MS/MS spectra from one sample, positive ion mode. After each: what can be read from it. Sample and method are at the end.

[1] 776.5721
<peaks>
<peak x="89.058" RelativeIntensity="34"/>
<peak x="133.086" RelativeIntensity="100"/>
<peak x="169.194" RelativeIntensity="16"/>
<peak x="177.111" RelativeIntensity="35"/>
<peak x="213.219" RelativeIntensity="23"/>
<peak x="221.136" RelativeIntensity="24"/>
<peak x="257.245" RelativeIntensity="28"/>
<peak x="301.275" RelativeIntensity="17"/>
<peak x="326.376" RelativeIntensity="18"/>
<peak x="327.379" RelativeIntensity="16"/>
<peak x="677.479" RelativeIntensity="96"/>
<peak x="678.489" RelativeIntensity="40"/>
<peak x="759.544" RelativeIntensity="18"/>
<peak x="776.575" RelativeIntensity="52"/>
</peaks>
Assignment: Tentative composition C38H82NO14+. A better scan would help confirm this. Retention 6.5 min.

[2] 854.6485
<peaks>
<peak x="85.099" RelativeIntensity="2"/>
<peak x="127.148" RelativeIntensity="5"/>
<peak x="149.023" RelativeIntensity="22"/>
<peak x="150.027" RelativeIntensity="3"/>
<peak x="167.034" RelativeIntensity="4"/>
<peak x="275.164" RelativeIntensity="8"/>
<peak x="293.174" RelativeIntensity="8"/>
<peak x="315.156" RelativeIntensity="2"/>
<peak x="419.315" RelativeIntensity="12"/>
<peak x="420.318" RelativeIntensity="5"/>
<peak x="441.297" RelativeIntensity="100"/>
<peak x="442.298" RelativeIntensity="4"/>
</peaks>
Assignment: Tentative composition C52H88NO8+. This ion alone may not settle the call. Retention 8.5 min.

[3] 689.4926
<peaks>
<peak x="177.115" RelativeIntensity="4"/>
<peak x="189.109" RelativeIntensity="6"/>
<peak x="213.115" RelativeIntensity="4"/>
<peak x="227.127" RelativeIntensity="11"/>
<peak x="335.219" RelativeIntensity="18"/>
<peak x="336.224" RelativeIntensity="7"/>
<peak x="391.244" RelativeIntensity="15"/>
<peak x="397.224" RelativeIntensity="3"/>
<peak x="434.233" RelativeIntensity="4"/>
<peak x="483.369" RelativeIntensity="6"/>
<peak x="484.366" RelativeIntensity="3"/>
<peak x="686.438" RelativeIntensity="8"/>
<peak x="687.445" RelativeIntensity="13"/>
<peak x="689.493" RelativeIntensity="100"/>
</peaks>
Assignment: No confident formula. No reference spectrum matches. Retention 8.3 min.

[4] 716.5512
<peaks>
<peak x="89.060" RelativeIntensity="17" assignment="C4H9O2+"/>
<peak x="117.092" RelativeIntensity="25" assignment="C6H13O2+"/>
<peak x="133.085" RelativeIntensity="100" assignment="C6H13O3+"/>
<peak x="177.112" RelativeIntensity="66" assignment="C8H17O4+"/>
<peak x="197.231" RelativeIntensity="12"/>
<peak x="221.140" RelativeIntensity="13" assignment="C13H19NO2+•"/>
<peak x="239.145" RelativeIntensity="22"/>
<peak x="241.252" RelativeIntensity="14" assignment="C16H33O+"/>
<peak x="285.280" RelativeIntensity="16" assignment="C18H37O2+"/>
<peak x="329.306" RelativeIntensity="14" assignment="C20H41O3+"/>
<peak x="617.456" RelativeIntensity="21"/>
<peak x="618.464" RelativeIntensity="15"/>
<peak x="699.527" RelativeIntensity="18" assignment="C36H75O12+ (loss of NH3)"/>
<peak x="716.550" RelativeIntensity="27" assignment="C36H78NO12+ (precursor)"/>
</peaks>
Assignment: Tentatively CCCCCCCCCCCCCCOCCOCCOCCOCCOCCOCCOCCOCCOCCOCCOCCO or a related isomer (C36H74O12, [M+NH4]+). Class: Organooxygen compounds. Confidence 0.52. Retention 7.2 min.
Chance of each structure for C36H74O12 [M+NH4]+: CCCCCCCCCCCCCCOCCOCCOCCOCCOCCOCCOCCOCCOCCOCCOCCO, p=0.38 | CCCCCCCCCCCCOCC(CC)OCCOCCOCCOCCOCCOCCOCCOCCOCCOCCO, p=0.04 | CCCCCCCCCCCCOCCCCOCCOCCOCCOCCOCCOCCOCCOCCOCCOCCO, p=0.03 | other, p=0.55

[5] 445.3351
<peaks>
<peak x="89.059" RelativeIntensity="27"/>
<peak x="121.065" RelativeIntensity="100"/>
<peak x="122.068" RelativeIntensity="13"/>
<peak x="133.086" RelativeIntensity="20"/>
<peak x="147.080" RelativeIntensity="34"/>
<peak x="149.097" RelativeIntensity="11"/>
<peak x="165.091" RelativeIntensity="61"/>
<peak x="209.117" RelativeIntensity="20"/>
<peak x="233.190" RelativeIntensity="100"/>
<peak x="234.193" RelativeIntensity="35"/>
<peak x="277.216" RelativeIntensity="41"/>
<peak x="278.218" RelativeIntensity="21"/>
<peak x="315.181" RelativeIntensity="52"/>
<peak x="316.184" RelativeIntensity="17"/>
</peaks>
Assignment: By mass alone: 149.097 C10H13O+, 133.086 C6H13O3+, 89.059 C4H9O2+. No confident formula. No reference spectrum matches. Retention 6.0 min.

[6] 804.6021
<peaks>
<peak x="89.060" RelativeIntensity="43" assignment="C4H9O2+"/>
<peak x="117.087" RelativeIntensity="14"/>
<peak x="133.085" RelativeIntensity="100" assignment="C6H13O3+"/>
<peak x="152.006" RelativeIntensity="13"/>
<peak x="177.111" RelativeIntensity="68"/>
<peak x="197.226" RelativeIntensity="13" assignment="C14H29+"/>
<peak x="221.139" RelativeIntensity="16" assignment="C10H21O5+"/>
<peak x="222.143" RelativeIntensity="17"/>
<peak x="241.250" RelativeIntensity="17"/>
<peak x="285.280" RelativeIntensity="25" assignment="C18H37O2+"/>
<peak x="705.517" RelativeIntensity="15" assignment="C38H73O11+ (loss of C2H13NO3)"/>
<peak x="787.571" RelativeIntensity="16"/>
<peak x="788.583" RelativeIntensity="14"/>
<peak x="804.601" RelativeIntensity="52" assignment="C40H86NO14+ (precursor)"/>
</peaks>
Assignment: Tentative composition C40H86NO14+. Confidence 0.58. Retention 7.1 min.
Chance of each structure for C40H82O14 [M+NH4]+: CCCCCCCCCCCCCCOCCOCCOCCOCCOCCOCCOCCOCCOCCOCCOCCOCCOCCO, p=0.38 | other, p=0.62

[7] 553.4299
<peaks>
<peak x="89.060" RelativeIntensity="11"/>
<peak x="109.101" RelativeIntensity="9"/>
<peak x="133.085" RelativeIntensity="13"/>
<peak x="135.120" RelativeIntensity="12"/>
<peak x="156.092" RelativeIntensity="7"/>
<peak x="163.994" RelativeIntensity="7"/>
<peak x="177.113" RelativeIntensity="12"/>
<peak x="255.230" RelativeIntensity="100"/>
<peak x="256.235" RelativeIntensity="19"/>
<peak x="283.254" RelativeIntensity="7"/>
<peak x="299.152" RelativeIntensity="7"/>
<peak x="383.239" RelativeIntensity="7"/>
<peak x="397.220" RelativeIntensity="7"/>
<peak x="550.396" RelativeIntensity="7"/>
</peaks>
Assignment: Tentative composition C29H61O9+. This ion alone may not settle the call. Retention 6.9 min.

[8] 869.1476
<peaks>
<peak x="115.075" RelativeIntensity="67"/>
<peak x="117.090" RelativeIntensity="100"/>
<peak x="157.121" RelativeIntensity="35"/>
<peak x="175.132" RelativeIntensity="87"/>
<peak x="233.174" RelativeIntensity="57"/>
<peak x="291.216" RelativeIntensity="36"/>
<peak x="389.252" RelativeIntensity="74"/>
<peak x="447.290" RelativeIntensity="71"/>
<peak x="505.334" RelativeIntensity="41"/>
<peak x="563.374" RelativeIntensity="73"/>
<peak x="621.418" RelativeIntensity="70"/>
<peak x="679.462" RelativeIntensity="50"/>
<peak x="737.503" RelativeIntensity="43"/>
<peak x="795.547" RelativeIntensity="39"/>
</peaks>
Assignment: No confident formula. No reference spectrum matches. Retention 8.9 min.

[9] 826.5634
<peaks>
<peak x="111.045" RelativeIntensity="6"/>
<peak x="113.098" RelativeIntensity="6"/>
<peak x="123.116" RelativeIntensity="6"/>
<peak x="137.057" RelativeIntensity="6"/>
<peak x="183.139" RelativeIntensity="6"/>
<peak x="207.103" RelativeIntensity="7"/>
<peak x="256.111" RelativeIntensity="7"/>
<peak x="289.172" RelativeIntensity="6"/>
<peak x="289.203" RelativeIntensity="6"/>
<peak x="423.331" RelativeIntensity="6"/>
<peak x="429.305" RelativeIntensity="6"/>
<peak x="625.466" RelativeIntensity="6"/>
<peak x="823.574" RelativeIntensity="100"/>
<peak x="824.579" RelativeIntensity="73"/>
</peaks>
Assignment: By mass alone: 123.116 C9H15+, 111.045 C6H7O2+. No confident formula. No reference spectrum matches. Retention 7.4 min.

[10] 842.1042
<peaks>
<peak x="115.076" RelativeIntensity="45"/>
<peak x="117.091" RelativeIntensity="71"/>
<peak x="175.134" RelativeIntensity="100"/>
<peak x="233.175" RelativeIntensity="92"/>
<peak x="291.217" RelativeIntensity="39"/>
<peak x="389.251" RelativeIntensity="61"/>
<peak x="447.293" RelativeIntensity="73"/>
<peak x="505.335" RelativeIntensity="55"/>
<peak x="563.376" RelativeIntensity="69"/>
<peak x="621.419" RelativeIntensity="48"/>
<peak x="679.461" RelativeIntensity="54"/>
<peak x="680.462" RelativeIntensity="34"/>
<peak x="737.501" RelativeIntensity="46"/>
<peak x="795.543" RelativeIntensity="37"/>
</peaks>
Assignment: By mass alone: 117.091 C6H13O2+. No confident formula. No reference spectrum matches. Retention 8.7 min.

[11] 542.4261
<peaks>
<peak x="85.101" RelativeIntensity="17" assignment="C6H13+"/>
<peak x="89.060" RelativeIntensity="88" assignment="C4H9O2+"/>
<peak x="90.060" RelativeIntensity="13"/>
<peak x="97.098" RelativeIntensity="13"/>
<peak x="121.101" RelativeIntensity="18" assignment="C9H13+"/>
<peak x="133.086" RelativeIntensity="100" assignment="C6H13O3+"/>
<peak x="177.109" RelativeIntensity="59"/>
<peak x="178.118" RelativeIntensity="14"/>
<peak x="195.121" RelativeIntensity="14"/>
<peak x="199.206" RelativeIntensity="15" assignment="C13H27O+"/>
<peak x="243.231" RelativeIntensity="25" assignment="C15H31O2+"/>
<peak x="525.399" RelativeIntensity="33" assignment="C27H57O9+ (loss of NH3)"/>
<peak x="526.403" RelativeIntensity="15"/>
<peak x="539.349" RelativeIntensity="13"/>
</peaks>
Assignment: Likely formula C27H56O9 ([M+NH4]+, ion C27H60NO9+). Class: Organooxygen compounds. Confidence 0.83. Retention 6.2 min.
Chance of each structure for C27H56O9 [M+NH4]+: CCCCCCCCCCCOCCOCCOCCOCCOCCOCCOCCOCCO, p=0.44 | CCCCCCCCCCCCOCOCCOCCOCCOCCOCCOCCOCCO, p=0.09 | CCCCCCOCCOCCOCCOCCOCCOCCOCCOCCOCCCCC, p=0.03 | other, p=0.44

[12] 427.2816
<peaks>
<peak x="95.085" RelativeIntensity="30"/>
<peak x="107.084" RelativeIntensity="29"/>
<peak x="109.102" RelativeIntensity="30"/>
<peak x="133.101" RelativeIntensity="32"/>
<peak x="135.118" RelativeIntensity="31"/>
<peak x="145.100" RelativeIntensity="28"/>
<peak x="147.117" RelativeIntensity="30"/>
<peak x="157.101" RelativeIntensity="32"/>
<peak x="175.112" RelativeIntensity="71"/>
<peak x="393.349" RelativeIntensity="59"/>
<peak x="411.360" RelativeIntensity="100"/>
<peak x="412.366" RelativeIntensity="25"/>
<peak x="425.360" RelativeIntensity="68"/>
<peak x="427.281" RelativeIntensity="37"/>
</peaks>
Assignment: By mass alone: 157.101 C12H13+, 147.117 C11H15+, 133.101 C10H13+, 109.102 C8H13+, 95.085 C7H11+. No confident formula. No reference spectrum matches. Retention 8.5 min.

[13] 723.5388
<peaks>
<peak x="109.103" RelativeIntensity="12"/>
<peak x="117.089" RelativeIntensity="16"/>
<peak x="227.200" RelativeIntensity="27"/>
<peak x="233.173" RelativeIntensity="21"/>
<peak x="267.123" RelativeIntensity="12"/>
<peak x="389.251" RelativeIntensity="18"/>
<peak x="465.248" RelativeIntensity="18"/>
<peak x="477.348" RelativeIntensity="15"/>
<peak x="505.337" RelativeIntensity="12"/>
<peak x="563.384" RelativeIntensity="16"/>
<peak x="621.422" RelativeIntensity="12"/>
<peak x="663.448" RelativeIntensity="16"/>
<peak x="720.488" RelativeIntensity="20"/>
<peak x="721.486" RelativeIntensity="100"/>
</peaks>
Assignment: No confident formula. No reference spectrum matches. Retention 8.1 min.

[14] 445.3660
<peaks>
<peak x="123.041" RelativeIntensity="9"/>
<peak x="125.061" RelativeIntensity="5"/>
<peak x="133.104" RelativeIntensity="11"/>
<peak x="175.107" RelativeIntensity="7"/>
<peak x="191.107" RelativeIntensity="9" assignment="C12H15O2+"/>
<peak x="269.188" RelativeIntensity="8"/>
<peak x="287.203" RelativeIntensity="8"/>
<peak x="311.251" RelativeIntensity="7"/>
<peak x="311.294" RelativeIntensity="100" assignment="C20H39O2+"/>
<peak x="312.297" RelativeIntensity="29"/>
<peak x="313.305" RelativeIntensity="10"/>
<peak x="325.310" RelativeIntensity="25" assignment="C21H41O2+"/>
<peak x="353.320" RelativeIntensity="6" assignment="C26H41+ (loss of C3H8O3)"/>
<peak x="427.361" RelativeIntensity="9"/>
</peaks>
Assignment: Tentative composition C29H49O3+. Confidence 0.56. Retention 7.5 min.

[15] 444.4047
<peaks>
<peak x="102.094" RelativeIntensity="6"/>
<peak x="111.120" RelativeIntensity="5"/>
<peak x="149.101" RelativeIntensity="4"/>
<peak x="149.135" RelativeIntensity="4"/>
<peak x="177.115" RelativeIntensity="5"/>
<peak x="241.197" RelativeIntensity="5" assignment="C18H25+"/>
<peak x="263.057" RelativeIntensity="5"/>
<peak x="265.307" RelativeIntensity="5"/>
<peak x="304.199" RelativeIntensity="5"/>
<peak x="311.295" RelativeIntensity="100" assignment="C20H39O2+"/>
<peak x="312.299" RelativeIntensity="30"/>
<peak x="325.309" RelativeIntensity="20" assignment="C21H41O2+"/>
<peak x="377.217" RelativeIntensity="6"/>
<peak x="444.404" RelativeIntensity="8" assignment="C26H54NO4+ (precursor)"/>
</peaks>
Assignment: Tentative composition C26H54NO4+. Class: Fatty Acyls. Confidence 0.68. Retention 7.4 min.

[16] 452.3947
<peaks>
<peak x="85.101" RelativeIntensity="15" assignment="C6H13+"/>
<peak x="89.059" RelativeIntensity="59"/>
<peak x="90.064" RelativeIntensity="9"/>
<peak x="133.086" RelativeIntensity="100"/>
<peak x="134.093" RelativeIntensity="9"/>
<peak x="151.094" RelativeIntensity="12"/>
<peak x="177.111" RelativeIntensity="23"/>
<peak x="195.123" RelativeIntensity="19" assignment="C8H19O5+"/>
<peak x="232.167" RelativeIntensity="9"/>
<peak x="239.149" RelativeIntensity="68" assignment="C10H23O6+"/>
<peak x="240.150" RelativeIntensity="16"/>
<peak x="241.256" RelativeIntensity="13"/>
<peak x="391.336" RelativeIntensity="9"/>
<peak x="435.366" RelativeIntensity="33" assignment="C24H51O6+ (loss of NH3)"/>
</peaks>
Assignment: Likely formula C24H50O6 ([M+NH4]+, ion C24H54NO6+). Class: Organooxygen compounds. Confidence 0.75. Retention 7.3 min.
Chance of each structure for C24H50O6 [M+NH4]+: CCCCCCCCCCCCCCOCCOCCOCCOCCOCCO, p=0.44 | CCCCCCCCOCCOCCOCCOCCOCCOCCCCCC, p=0.09 | other, p=0.47

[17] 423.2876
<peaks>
<peak x="139.036" RelativeIntensity="8"/>
<peak x="159.114" RelativeIntensity="11"/>
<peak x="175.075" RelativeIntensity="9" assignment="C11H11O2+"/>
<peak x="184.070" RelativeIntensity="8"/>
<peak x="205.143" RelativeIntensity="9" assignment="C10H21O4+"/>
<peak x="211.066" RelativeIntensity="9"/>
<peak x="226.106" RelativeIntensity="9" assignment="C11H16NO4+"/>
<peak x="233.110" RelativeIntensity="8"/>
<peak x="240.232" RelativeIntensity="100" assignment="C15H30NO+"/>
<peak x="241.236" RelativeIntensity="12"/>
<peak x="276.199" RelativeIntensity="9" assignment="C14H30NO2S+"/>
<peak x="304.140" RelativeIntensity="9"/>
<peak x="421.255" RelativeIntensity="14"/>
<peak x="421.294" RelativeIntensity="10"/>
</peaks>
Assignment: [M+H]+ of C20H42N2O5S; probably CCCCCCCCCCCC(=O)NCCC[N+](C)(C)CC(O)CS(=O)(=O)[O-] or a near isomer. Confidence 0.71. Retention 4.6 min.
Chance of each structure for C20H42N2O5S [M+H]+: CCCCCCCCCCCC(=O)NCCC[N+](C)(C)CC(O)CS(=O)(=O)[O-], p=0.71 | other, p=0.29

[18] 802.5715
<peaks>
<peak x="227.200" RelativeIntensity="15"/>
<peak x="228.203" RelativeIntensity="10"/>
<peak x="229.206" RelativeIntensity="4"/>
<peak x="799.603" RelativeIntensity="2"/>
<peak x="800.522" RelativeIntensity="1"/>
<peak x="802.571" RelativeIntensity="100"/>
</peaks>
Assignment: Tentative composition C42H82NaO12+. The selected precursor is its M+1 isotope peak. Retention 8.8 min.

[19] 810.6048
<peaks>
<peak x="115.076" RelativeIntensity="64" assignment="C6H11O2+"/>
<peak x="117.092" RelativeIntensity="83" assignment="C6H13O2+"/>
<peak x="175.133" RelativeIntensity="92" assignment="C9H19O3+"/>
<peak x="233.176" RelativeIntensity="100" assignment="C12H25O4+"/>
<peak x="313.197" RelativeIntensity="36"/>
<peak x="389.249" RelativeIntensity="69" assignment="C27H33O2+"/>
<peak x="441.296" RelativeIntensity="40" assignment="C21H46O7P+"/>
<peak x="447.295" RelativeIntensity="56"/>
<peak x="505.333" RelativeIntensity="41" assignment="C29H48NO4P+•"/>
<peak x="563.377" RelativeIntensity="61" assignment="C32H54NO5P+•"/>
<peak x="621.419" RelativeIntensity="60" assignment="C35H60NO6P+•"/>
<peak x="679.460" RelativeIntensity="62" assignment="C38H66NO7P+•"/>
<peak x="737.505" RelativeIntensity="44"/>
<peak x="795.548" RelativeIntensity="41"/>
</peaks>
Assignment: Tentatively the lipid PS O-40:3 (C46H86NO9P, [M+H-H2O]+). A better scan would help confirm this. Confidence 0.63. Retention 8.6 min.

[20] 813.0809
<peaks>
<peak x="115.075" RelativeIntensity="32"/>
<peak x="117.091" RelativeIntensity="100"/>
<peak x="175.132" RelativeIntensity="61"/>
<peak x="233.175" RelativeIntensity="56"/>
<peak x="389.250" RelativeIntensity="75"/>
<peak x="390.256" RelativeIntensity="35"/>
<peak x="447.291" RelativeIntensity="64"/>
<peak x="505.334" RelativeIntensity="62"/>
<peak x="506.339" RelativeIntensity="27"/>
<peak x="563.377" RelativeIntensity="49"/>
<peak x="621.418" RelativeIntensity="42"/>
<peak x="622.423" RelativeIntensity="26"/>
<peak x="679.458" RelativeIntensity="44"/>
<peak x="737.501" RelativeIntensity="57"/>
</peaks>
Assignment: No confident formula. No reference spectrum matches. Retention 8.5 min.

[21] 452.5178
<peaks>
<peak x="85.097" RelativeIntensity="1"/>
<peak x="111.082" RelativeIntensity="1"/>
<peak x="111.118" RelativeIntensity="1"/>
<peak x="172.206" RelativeIntensity="1" assignment="C11H26N+"/>
<peak x="184.206" RelativeIntensity="4" assignment="C12H26N+"/>
<peak x="185.214" RelativeIntensity="1"/>
<peak x="223.095" RelativeIntensity="1"/>
<peak x="263.122" RelativeIntensity="1"/>
<peak x="310.345" RelativeIntensity="2"/>
<peak x="312.361" RelativeIntensity="14" assignment="C21H46N+"/>
<peak x="313.366" RelativeIntensity="6"/>
<peak x="314.372" RelativeIntensity="2"/>
<peak x="323.168" RelativeIntensity="1"/>
<peak x="452.518" RelativeIntensity="100" assignment="C31H66N+ (precursor)"/>
</peaks>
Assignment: Likely formula C31H66N ([M]+, ion C31H66N+). Class: Organonitrogen compounds. Confidence 0.75. Retention 8.4 min.
Chance of each structure for C31H66N [M]+: tris-decyl(methyl)azanium, CCCCCCCCCC[N+](C)(CCCCCCCCCC)CCCCCCCCCC, p=0.30 | decyl-dimethyl-nonadecylazanium, CCCCCCCCCCCCCCCCCCC[N+](C)(C)CCCCCCCCCC, p=0.13 | decyl(triheptyl)azanium, CCCCCCCCCC[N+](CCCCCCC)(CCCCCCC)CCCCCCC, p=0.03 | other, p=0.54

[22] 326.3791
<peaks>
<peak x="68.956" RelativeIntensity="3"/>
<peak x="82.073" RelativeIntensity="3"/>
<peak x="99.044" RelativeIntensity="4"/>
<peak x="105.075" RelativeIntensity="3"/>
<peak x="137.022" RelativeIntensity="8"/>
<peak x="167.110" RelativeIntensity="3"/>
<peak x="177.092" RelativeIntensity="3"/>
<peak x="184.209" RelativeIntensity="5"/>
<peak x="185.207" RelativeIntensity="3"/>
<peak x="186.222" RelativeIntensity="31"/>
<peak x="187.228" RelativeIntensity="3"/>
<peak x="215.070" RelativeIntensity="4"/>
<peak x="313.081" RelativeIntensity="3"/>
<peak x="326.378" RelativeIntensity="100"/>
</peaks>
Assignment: [M]+ of C22H48N: Didecyl-dimethylammonium, CCCCCCCCCC[N+](C)(C)CCCCCCCCCC, or an isomer much like it. Retention 7.8 min.

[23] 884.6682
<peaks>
<peak x="227.201" RelativeIntensity="100" assignment="C14H27O2+"/>
<peak x="228.205" RelativeIntensity="12"/>
<peak x="271.227" RelativeIntensity="2"/>
<peak x="455.313" RelativeIntensity="27" assignment="C29H43O4+"/>
<peak x="456.316" RelativeIntensity="5"/>
<peak x="884.668" RelativeIntensity="5" assignment="C46H94NO14+ (precursor)"/>
</peaks>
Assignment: [M+NH4]+ of C46H90O14; probably CCCCCCCCCCCC(=O)OCCOCCOCCOCCOCCOCCOCCOCCOCCOCCOCCOC(=O)CCCCCCCCCCC or a near isomer. Class: Glycerolipids. Confidence 0.77. Retention 8.7 min.
Chance of each structure for C46H90O14 [M+NH4]+: CCCCCCCCCCCC(=O)OCCOCCOCCOCCOCCOCCOCCOCCOCCOCCOCCOC(=O)CCCCCCCCCCC, p=0.77 | other, p=0.23

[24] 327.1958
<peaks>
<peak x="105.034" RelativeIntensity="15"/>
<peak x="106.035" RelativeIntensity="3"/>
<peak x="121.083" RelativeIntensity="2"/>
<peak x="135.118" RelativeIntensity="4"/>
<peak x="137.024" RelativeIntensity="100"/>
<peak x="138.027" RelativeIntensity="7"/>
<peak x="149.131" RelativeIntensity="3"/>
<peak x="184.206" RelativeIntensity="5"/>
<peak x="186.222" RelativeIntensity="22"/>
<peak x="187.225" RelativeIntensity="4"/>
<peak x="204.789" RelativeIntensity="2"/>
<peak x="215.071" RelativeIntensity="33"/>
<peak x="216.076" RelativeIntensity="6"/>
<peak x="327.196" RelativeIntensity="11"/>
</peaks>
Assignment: Candidate ion formulas, none certain: C21H27O3+, score 0.77. Assuming C21H27O3+: main product ions: 215.071 C13H11O3+, 137.024 C7H5O3+, 105.034 C7H5O+. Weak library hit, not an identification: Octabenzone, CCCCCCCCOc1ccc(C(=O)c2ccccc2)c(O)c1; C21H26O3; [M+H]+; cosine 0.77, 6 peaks. Retention 7.8 min.

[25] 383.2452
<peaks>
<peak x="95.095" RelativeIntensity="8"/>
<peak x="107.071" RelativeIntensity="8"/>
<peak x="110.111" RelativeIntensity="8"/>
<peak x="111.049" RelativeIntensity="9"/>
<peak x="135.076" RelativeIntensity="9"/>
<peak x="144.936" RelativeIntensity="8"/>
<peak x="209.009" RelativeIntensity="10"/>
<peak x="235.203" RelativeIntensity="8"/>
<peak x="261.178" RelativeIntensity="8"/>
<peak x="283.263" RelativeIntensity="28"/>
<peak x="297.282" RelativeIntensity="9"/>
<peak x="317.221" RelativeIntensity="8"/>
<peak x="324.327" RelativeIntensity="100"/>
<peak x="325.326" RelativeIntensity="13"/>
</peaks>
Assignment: By mass alone: 107.071 C4H11O3+. No confident formula. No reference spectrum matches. Retention 6.4 min.

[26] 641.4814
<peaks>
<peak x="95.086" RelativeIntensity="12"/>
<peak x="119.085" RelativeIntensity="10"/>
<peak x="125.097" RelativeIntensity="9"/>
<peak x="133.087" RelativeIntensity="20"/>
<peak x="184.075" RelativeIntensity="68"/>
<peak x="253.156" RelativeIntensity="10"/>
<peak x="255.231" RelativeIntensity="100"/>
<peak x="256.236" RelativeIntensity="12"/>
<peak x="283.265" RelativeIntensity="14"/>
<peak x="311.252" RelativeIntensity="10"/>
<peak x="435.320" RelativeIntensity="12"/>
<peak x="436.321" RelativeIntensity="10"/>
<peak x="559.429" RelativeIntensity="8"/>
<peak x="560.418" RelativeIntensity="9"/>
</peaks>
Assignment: By mass alone: 133.087 C6H13O3+, 119.085 C9H11+, 95.086 C7H11+. No confident formula. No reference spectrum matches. Retention 6.9 min.

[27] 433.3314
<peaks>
<peak x="103.058" RelativeIntensity="2"/>
<peak x="107.085" RelativeIntensity="2"/>
<peak x="113.056" RelativeIntensity="2"/>
<peak x="115.072" RelativeIntensity="2"/>
<peak x="121.028" RelativeIntensity="3"/>
<peak x="149.023" RelativeIntensity="100" assignment="C8H5O3+"/>
<peak x="149.076" RelativeIntensity="3"/>
<peak x="150.026" RelativeIntensity="13"/>
<peak x="159.124" RelativeIntensity="3"/>
<peak x="167.037" RelativeIntensity="12"/>
<peak x="311.299" RelativeIntensity="2"/>
</peaks>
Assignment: Composition C27H45O4+; not identified further. A better scan would help confirm this. Confidence 0.93. Retention 8.8 min.

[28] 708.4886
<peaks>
<peak x="89.058" RelativeIntensity="16"/>
<peak x="121.065" RelativeIntensity="17" assignment="C8H9O+"/>
<peak x="133.086" RelativeIntensity="53" assignment="C6H13O3+"/>
<peak x="147.081" RelativeIntensity="19" assignment="C10H11O+"/>
<peak x="165.091" RelativeIntensity="23" assignment="C10H13O2+"/>
<peak x="177.112" RelativeIntensity="35" assignment="C8H17O4+"/>
<peak x="209.117" RelativeIntensity="12" assignment="C12H17O3+"/>
<peak x="221.138" RelativeIntensity="13" assignment="C10H21O5+"/>
<peak x="233.190" RelativeIntensity="77" assignment="C16H25O+"/>
<peak x="234.194" RelativeIntensity="12"/>
<peak x="277.217" RelativeIntensity="100" assignment="C18H29O2+"/>
<peak x="278.220" RelativeIntensity="17"/>
<peak x="691.462" RelativeIntensity="27" assignment="C36H67O12+ (loss of NH3)"/>
<peak x="708.491" RelativeIntensity="29" assignment="C36H70NO12+ (precursor)"/>
</peaks>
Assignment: Likely formula C36H66O12 ([M+NH4]+, ion C36H70NO12+). Confidence 0.88. Retention 6.0 min.
Chance of each structure for C36H66O12 [M+NH4]+: Octoxynol-11, CC(C)(C)CC(C)(C)c1ccc(OCCOCCOCCOCCOCCOCCOCCOCCOCCOCCOCCO)cc1, p=0.44 | CCCCCCCCc1ccc(OCCOCCOCCOCCOCCOCCOCCOCCOCCOCCOCCO)cc1, p=0.20 | other, p=0.36

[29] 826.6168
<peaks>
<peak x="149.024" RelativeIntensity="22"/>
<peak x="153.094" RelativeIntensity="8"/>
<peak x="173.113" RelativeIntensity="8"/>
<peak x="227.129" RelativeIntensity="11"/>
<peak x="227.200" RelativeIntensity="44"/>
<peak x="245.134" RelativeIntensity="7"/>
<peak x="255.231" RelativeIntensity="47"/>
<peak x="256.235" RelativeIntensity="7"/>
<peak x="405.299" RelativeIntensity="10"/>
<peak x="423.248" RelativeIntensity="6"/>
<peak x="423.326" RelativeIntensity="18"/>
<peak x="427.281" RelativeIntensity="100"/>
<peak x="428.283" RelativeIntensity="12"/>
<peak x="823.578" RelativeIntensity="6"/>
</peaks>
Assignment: No confident formula. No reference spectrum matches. Retention 8.4 min.

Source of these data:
Species: Homo sapiens
Mass spectrometer: maXis
Study design: Skin swab metabolomics from transplant recipients on immunosuppressant therapy. Swabs were taken from face, hand and axilla at two visits (clinic ). The design supports comparing body sites within the same subjects.
Run details: method: reverse phase C18, ESI positive, maXis Impact HD; side: Right; time: clinic visit; material: hand skin swab; clinical group: transplant recipients, chronic illness; treatment: immunosuppressant therapy after organ transplant; extract: methanol 100%
Study: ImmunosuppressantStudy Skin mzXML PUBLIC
